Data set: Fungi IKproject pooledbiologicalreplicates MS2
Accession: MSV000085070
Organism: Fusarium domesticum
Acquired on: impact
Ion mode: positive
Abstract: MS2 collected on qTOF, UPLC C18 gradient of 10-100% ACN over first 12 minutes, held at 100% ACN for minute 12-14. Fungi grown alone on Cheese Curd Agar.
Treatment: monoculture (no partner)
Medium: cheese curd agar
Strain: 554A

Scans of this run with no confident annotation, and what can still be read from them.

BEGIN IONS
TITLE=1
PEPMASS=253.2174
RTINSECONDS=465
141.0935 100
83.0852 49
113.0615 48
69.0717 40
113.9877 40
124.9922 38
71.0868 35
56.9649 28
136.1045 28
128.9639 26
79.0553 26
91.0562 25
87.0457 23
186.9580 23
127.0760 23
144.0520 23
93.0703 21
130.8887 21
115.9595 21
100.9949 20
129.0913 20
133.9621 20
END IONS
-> Best ion formula, uncertain: C16H29O2+. Some main peaks are unassigned, so the spectrum may be mixed.

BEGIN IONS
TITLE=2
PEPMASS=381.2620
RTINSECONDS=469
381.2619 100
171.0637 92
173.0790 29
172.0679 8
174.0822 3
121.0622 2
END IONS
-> Best ion formula, uncertain: C20H38NaO5+. Estimated probability 0.67.
Peak assignments: 381.2619 C20H38NaO5+ precursor | 173.0790 C6H14NaO4+ | 171.0637 C6H12NaO4+

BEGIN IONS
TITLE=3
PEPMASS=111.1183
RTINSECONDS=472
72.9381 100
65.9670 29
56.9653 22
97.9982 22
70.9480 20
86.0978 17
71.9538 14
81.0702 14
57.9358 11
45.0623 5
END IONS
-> Low-mass fragments fit 81.0702 C6H9+.
